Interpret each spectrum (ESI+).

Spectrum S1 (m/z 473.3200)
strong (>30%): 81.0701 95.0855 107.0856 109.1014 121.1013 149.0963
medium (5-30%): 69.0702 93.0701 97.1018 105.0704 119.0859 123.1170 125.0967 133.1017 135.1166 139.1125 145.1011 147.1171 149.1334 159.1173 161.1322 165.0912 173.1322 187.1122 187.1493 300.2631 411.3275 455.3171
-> Tentatively trihydroxycholestanoic acid, CC(CCCC(C)C1CCC2C3C(O)CC4CC(O)CCC4(C)C3CC(O)C12C)C(=O)O (C27H46O5, [M+Na]+). Another ion of the same compound would help confirm this. Confidence 0.61. Elutes at 301 s.
Peak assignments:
- 187.1493 = C14H19+
- 187.1122 = C13H15O+
- 173.1322 = C13H17+
- 165.0912 = C10H13O2+
- 161.1322 = C12H17+
- 159.1173 = C12H15+
- 149.1334 = C11H17+
- 149.0963 = C10H13O+
- 147.1171 = C11H15+
- 145.1011 = C11H13+
- 139.1125 = C9H15O+
- 135.1166 = C10H15+
- 133.1017 = C10H13+
- 125.0967 = C8H13O+
- 123.1170 = C9H15+
- 119.0859 = C9H11+
- 109.1014 = C8H13+
- 107.0856 = C8H11+
- 105.0704 = C8H9+
- 97.1018 = C7H13+
- 95.0855 = C7H11+
- 93.0701 = C7H9+
- 81.0701 = C6H9+
- 69.0702 = C5H9+

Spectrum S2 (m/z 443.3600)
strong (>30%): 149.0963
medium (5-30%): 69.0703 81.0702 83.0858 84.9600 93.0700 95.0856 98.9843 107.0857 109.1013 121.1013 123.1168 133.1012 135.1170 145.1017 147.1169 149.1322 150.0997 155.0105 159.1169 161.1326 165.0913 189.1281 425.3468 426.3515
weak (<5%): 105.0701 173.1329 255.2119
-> By mass alone: 161.1326 C12H17+, 159.1169 C12H15+, 149.1322 C11H17+, 147.1169 C11H15+, 145.1017 C11H13+, 135.1170 C10H15+, 133.1012 C10H13+, 123.1168 C9H15+, 109.1013 C8H13+, 107.0857 C8H11+, 95.0856 C7H11+, 93.0700 C7H9+, 83.0858 C6H11+, 81.0702 C6H9+, 69.0703 C5H9+. Formula candidates: C23H47N4O4+ 0.18. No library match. Elutes at 302 s.

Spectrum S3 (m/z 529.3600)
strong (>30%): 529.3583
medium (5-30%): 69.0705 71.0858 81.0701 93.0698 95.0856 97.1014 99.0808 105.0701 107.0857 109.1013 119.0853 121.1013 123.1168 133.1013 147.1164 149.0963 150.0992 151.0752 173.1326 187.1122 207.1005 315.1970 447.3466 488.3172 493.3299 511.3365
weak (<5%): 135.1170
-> By mass alone: 173.1326 C13H17+, 147.1164 C11H15+, 135.1170 C10H15+, 133.1013 C10H13+, 123.1168 C9H15+, 119.0853 C9H11+, 109.1013 C8H13+, 107.0857 C8H11+, 105.0701 C8H9+, 97.1014 C7H13+, 95.0856 C7H11+, 93.0698 C7H9+, 81.0701 C6H9+, 71.0858 C5H11+, 69.0705 C5H9+. No confident formula. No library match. Elutes at 303 s.

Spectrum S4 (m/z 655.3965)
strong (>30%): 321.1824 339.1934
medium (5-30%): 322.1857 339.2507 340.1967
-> Best ion formula, uncertain: C40H56NaO6+. Confidence 0.75. Elutes at 303 s.
Peak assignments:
- 339.2507 = C18H36NaO4+
- 321.1824 = C20H26NaO2+

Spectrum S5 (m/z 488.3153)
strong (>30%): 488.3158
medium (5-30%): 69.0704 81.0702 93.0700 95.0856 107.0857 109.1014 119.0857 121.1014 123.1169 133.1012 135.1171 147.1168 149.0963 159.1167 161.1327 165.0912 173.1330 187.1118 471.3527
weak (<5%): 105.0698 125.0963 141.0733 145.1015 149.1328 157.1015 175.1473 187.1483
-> By mass alone: 173.1330 C13H17+, 161.1327 C12H17+, 159.1167 C12H15+, 157.1015 C12H13+, 149.1328 C11H17+, 147.1168 C11H15+, 145.1015 C11H13+, 135.1171 C10H15+, 133.1012 C10H13+, 123.1169 C9H15+, 119.0857 C9H11+, 109.1014 C8H13+, 107.0857 C8H11+, 105.0698 C8H9+, 95.0856 C7H11+, 93.0700 C7H9+, 81.0702 C6H9+, 69.0704 C5H9+. Formula candidates: C32H42NO3+ 0.32. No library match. Elutes at 304 s.

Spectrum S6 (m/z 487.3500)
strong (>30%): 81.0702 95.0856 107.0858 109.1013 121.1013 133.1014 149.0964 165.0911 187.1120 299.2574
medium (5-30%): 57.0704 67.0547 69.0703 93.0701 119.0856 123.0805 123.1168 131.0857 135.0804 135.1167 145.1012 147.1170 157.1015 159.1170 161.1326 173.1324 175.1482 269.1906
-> By mass alone: 173.1324 C13H17+, 161.1326 C12H17+, 159.1170 C12H15+, 157.1015 C12H13+, 147.1170 C11H15+, 145.1012 C11H13+, 135.1167 C10H15+, 133.1014 C10H13+, 131.0857 C10H11+, 123.1168 C9H15+, 119.0856 C9H11+, 109.1013 C8H13+, 107.0858 C8H11+, 95.0856 C7H11+, 93.0701 C7H9+, 81.0702 C6H9+, 69.0703 C5H9+, 67.0547 C5H7+, 57.0704 C4H9+. No confident formula. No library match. Elutes at 305 s.

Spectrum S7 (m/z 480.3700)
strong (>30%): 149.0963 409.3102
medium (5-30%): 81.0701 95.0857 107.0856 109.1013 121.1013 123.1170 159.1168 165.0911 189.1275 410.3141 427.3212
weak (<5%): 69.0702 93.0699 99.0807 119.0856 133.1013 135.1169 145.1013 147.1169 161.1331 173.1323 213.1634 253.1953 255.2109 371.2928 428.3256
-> Ion C28H50NO5+, likely [M+NH4]+ of C28H46O5; structure open. This scan alone may not settle the call. Confidence 0.78. Elutes at 305 s.
Peak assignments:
- 427.3212 = C28H43O3+ (loss of 2 H2O + NH3)
- 409.3102 = C28H41O2+ (loss of H9NO3)
- 253.1953 = C19H25+
- 189.1275 = C13H17O+
- 165.0911 = C10H13O2+
- 159.1168 = C12H15+
- 149.0963 = C10H13O+
- 145.1013 = C11H13+
- 133.1013 = C10H13+
- 123.1170 = C9H15+
- 109.1013 = C8H13+
- 107.0856 = C8H11+
- 95.0857 = C7H11+
- 81.0701 = C6H9+

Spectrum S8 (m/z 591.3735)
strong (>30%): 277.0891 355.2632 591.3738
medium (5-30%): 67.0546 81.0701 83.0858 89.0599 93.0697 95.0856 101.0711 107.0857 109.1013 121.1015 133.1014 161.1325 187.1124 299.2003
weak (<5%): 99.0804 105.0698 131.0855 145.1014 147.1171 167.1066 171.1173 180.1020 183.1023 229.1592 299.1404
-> Ion C28H56NaO11+, likely [M+Na]+ of C28H56O11; structure open. Another ion of the same compound would help confirm this. Confidence 0.72. Elutes at 305 s.
Peak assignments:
- 591.3738 = C28H56NaO11+ (precursor)
- 277.0891 = C9H18NaO8+
- 229.1592 = C16H21O+
- 187.1124 = C13H15O+
- 183.1023 = C10H15O3+
- 171.1173 = C13H15+
- 167.1066 = C10H15O2+
- 161.1325 = C12H17+
- 147.1171 = C11H15+
- 145.1014 = C11H13+
- 133.1014 = C10H13+
- 131.0855 = C10H11+
- 109.1013 = C8H13+
- 107.0857 = C8H11+
- 105.0698 = C8H9+
- 99.0804 = C6H11O+
- 95.0856 = C7H11+
- 93.0697 = C7H9+
- 89.0599 = C4H9O2+
- 83.0858 = C6H11+
- 81.0701 = C6H9+
- 67.0546 = C5H7+

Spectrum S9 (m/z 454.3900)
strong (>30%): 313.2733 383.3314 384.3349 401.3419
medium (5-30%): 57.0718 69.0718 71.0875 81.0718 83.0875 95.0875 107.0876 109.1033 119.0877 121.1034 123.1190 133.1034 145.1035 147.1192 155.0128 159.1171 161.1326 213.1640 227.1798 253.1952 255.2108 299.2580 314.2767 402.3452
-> [M+NH4]+ of C27H48O4; probably 5beta-cholestane-3alpha,7alpha,12alpha,26-tetrol, CC(CO)CCCC(C)C1CCC2C3C(O)CC4CC(O)CCC4(C)C3CC(O)C12C or a near isomer. This scan alone may not settle the call. Confidence 0.80. Elutes at 305 s.
Peak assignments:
- 401.3419 = C27H45O2+ (loss of 2 H2O + NH3)
- 383.3314 = C27H43O+ (loss of H9NO3)
- 313.2733 = C19H37O3+ (loss of C8H15NO)
- 299.2580 = C18H35O3+ (loss of C9H17NO)
- 227.1798 = C17H23+
- 213.1640 = C16H21+
- 161.1326 = C12H17+
- 159.1171 = C12H15+
Chance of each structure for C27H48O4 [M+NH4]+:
- 5beta-cholestane-3alpha,7alpha,12alpha,26-tetrol, CC(CO)CCCC(C)C1CCC2C3C(O)CC4CC(O)CCC4(C)C3CC(O)C12C, p=0.34
- 5beta-Cholestane-3alpha,7alpha,12alpha,23-tetrol, CC(C)CC(O)CC(C)C1CCC2C3C(O)CC4CC(O)CCC4(C)C3CC(O)C12C, p=0.04
- Cholestane-3,7,12,25-tetrol, CC(CCCC(C)(C)O)C1CCC2C3C(O)CC4CC(O)CCC4(C)C3CC(O)C12C, p=0.04
- 5alpha-Cholestane-3alpha,7alpha,16alpha,26-tetrol, CC(CO)CCCC(C)C1C(O)CC2C3C(O)CC4CC(O)CCC4(C)C3CCC21C, p=0.03
- 5beta-cholestane-3alpha,7alpha,12alpha,24-tetrol, CC(C)C(O)CCC(C)C1CCC2C3C(O)CC4CC(O)CCC4(C)C3CC(O)C12C, p=0.03
- not listed, p=0.52

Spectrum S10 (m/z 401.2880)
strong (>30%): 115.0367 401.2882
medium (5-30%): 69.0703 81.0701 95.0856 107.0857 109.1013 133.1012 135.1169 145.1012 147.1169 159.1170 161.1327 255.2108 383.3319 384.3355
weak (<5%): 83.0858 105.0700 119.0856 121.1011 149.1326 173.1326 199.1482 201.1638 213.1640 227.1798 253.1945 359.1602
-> Ion C20H42NaO6+, likely [M+Na]+ of C20H42O6; structure open. This scan alone may not settle the call. Confidence 0.80. Elutes at 306 s.
Peak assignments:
- 401.2882 = C20H42NaO6+ (precursor)
- 213.1640 = C16H21+ (loss of C4H21NaO6)
- 201.1638 = C15H21+
- 199.1482 = C15H19+
- 173.1326 = C13H17+
- 161.1327 = C12H17+
- 159.1170 = C12H15+
- 149.1326 = C11H17+
- 147.1169 = C11H15+
- 145.1012 = C11H13+
- 135.1169 = C10H15+
- 133.1012 = C10H13+
- 119.0856 = C9H11+
- 115.0367 = C3H8NaO3+
- 109.1013 = C8H13+
- 107.0857 = C8H11+
- 105.0700 = C8H9+
- 95.0856 = C7H11+
- 83.0858 = C6H11+
- 81.0701 = C6H9+
- 69.0703 = C5H9+

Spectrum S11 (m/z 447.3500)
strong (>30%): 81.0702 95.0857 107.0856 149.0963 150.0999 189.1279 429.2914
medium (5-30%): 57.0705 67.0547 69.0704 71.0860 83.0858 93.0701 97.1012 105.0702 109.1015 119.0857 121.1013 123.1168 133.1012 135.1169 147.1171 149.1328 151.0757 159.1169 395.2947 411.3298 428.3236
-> Best ion formula, uncertain: C28H47O4+. This scan alone may not settle the call. Confidence 0.67. Elutes at 307 s.
Peak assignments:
- 395.2947 = C27H39O2+ (loss of CH8O2)
- 189.1279 = C13H17O+
- 159.1169 = C12H15+
- 151.0757 = C9H11O2+
- 149.1328 = C11H17+
- 149.0963 = C10H13O+
- 147.1171 = C11H15+
- 135.1169 = C10H15+
- 133.1012 = C10H13+
- 123.1168 = C9H15+
- 119.0857 = C9H11+
- 109.1015 = C8H13+
- 107.0856 = C8H11+
- 105.0702 = C8H9+
- 97.1012 = C7H13+
- 95.0857 = C7H11+
- 93.0701 = C7H9+
- 83.0858 = C6H11+
- 81.0702 = C6H9+
- 71.0860 = C5H11+
- 69.0704 = C5H9+
- 67.0547 = C5H7+
- 57.0705 = C4H9+

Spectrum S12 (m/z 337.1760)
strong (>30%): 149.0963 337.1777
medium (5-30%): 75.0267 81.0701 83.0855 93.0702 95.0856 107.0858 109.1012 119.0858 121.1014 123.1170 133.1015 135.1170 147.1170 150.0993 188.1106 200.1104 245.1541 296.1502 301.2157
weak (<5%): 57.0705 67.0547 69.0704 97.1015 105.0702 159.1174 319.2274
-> Ion C20H26NaO3+, likely [M+Na]+ of C20H26O3; structure open. This scan alone may not settle the call. Confidence 0.86. Elutes at 307 s.
Peak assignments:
- 337.1777 = C20H26NaO3+ (precursor)
- 245.1541 = C16H21O2+ (loss of C4H5NaO)
- 159.1174 = C12H15+ (loss of C8H11NaO3)
- 149.0963 = C10H13O+ (loss of C10H13NaO2)
- 147.1170 = C11H15+ (loss of C9H11NaO3)
- 135.1170 = C10H15+
- 133.1015 = C10H13+
- 123.1170 = C9H15+
- 119.0858 = C9H11+
- 109.1012 = C8H13+
- 107.0858 = C8H11+
- 105.0702 = C8H9+
- 97.1015 = C7H13+
- 95.0856 = C7H11+
- 93.0702 = C7H9+
- 83.0855 = C6H11+
- 81.0701 = C6H9+
- 69.0704 = C5H9+
- 67.0547 = C5H7+
- 57.0705 = C4H9+
Chance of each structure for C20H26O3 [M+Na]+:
- 4-Oxoretinoic acid, CC(C=CC1=C(C)C(=O)CCC1(C)C)=CC=CC(C)=CC(=O)O, p=0.28
- CC(C)C1=C2C3CC=C(C=O)CC(=O)C3(C)CCC2(C=O)CC1, p=0.04
- Momilactone A, C=CC1(C)CCC2C(=CC3OC(=O)C4(C)C(=O)CCC2(C)C34)C1, p=0.04
- DACP analog of retinoic acid, CC(=O)C1=C(C=CC(C)=CC=CC(C)=CC(=O)O)C(C)(C)CC1, p=0.03
- not listed, p=0.61

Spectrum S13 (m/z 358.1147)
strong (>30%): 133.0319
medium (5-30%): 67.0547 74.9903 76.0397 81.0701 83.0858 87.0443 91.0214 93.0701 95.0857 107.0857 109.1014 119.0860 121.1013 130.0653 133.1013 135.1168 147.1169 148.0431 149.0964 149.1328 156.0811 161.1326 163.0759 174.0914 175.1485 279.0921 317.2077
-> Best ion formula, uncertain: C15H20NO9+. The call may need more than this one scan. Confidence 0.51. Elutes at 308 s.
Peak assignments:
- 174.0914 = C11H12NO+ (loss of C4H8O8)
- 163.0759 = C10H11O2+ (loss of C5H9NO7)
- 161.1326 = C12H17+ (loss of C3H3NO9)
- 156.0811 = C11H10N+
- 149.1328 = C11H17+
- 149.0964 = C10H13O+
- 147.1169 = C11H15+
- 135.1168 = C10H15+
- 133.1013 = C10H13+
- 130.0653 = C9H8N+
- 119.0860 = C9H11+
- 109.1014 = C8H13+
- 107.0857 = C8H11+
- 95.0857 = C7H11+
- 93.0701 = C7H9+
- 87.0443 = C4H7O2+
- 83.0858 = C6H11+
- 81.0701 = C6H9+
- 76.0397 = C2H6NO2+
- 67.0547 = C5H7+

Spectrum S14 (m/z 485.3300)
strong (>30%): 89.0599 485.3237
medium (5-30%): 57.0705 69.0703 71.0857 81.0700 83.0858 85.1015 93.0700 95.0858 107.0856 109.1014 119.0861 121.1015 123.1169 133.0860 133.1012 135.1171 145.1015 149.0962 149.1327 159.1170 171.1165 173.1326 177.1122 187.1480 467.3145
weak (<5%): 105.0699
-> By mass alone: 173.1326 C13H17+, 171.1165 C13H15+, 159.1170 C12H15+, 149.1327 C11H17+, 145.1015 C11H13+, 135.1171 C10H15+, 133.1012 C10H13+, 123.1169 C9H15+, 119.0861 C9H11+, 109.1014 C8H13+, 107.0856 C8H11+, 105.0699 C8H9+, 95.0858 C7H11+, 93.0700 C7H9+, 89.0599 C4H9O2+, 85.1015 C6H13+, 83.0858 C6H11+, 81.0700 C6H9+, 71.0857 C5H11+, 69.0703 C5H9+, 57.0705 C4H9+. No confident formula. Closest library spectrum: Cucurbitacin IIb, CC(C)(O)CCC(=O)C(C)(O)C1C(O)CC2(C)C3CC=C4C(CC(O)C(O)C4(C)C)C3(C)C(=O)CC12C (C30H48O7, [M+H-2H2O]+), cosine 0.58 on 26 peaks; too weak to name it. Elutes at 309 s.

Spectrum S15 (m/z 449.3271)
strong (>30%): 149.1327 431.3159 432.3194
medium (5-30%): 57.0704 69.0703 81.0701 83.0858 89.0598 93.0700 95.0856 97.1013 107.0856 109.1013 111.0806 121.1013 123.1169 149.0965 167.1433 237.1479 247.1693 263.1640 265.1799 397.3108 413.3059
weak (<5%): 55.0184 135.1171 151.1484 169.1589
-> Best ion formula, uncertain: C27H45O5+. Another ion of the same compound would help confirm this. Confidence 0.88. Elutes at 310 s.
Peak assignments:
- 431.3159 = C27H43O4+ (loss of H2O)
- 413.3059 = C27H41O3+ (loss of 2 H2O)
- 265.1799 = C16H25O3+ (loss of C11H20O2)
- 263.1640 = C16H23O3+ (loss of C11H22O2)
- 247.1693 = C16H23O2+
- 237.1479 = C14H21O3+
- 169.1589 = C11H21O+
- 167.1433 = C11H19O+
- 151.1484 = C11H19+
- 149.1327 = C11H17+
- 149.0965 = C10H13O+
- 135.1171 = C10H15+
- 123.1169 = C9H15+
- 111.0806 = C7H11O+
- 109.1013 = C8H13+
- 107.0856 = C8H11+
- 97.1013 = C7H13+
- 95.0856 = C7H11+
- 93.0700 = C7H9+
- 83.0858 = C6H11+
- 81.0701 = C6H9+
- 69.0703 = C5H9+
- 57.0704 = C4H9+
- 55.0184 = C3H3O+

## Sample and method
Species: Rattus norvegicus
Mass spectrometer: Q Exactive
Material: feces
Project: ONR RatStudy
Repository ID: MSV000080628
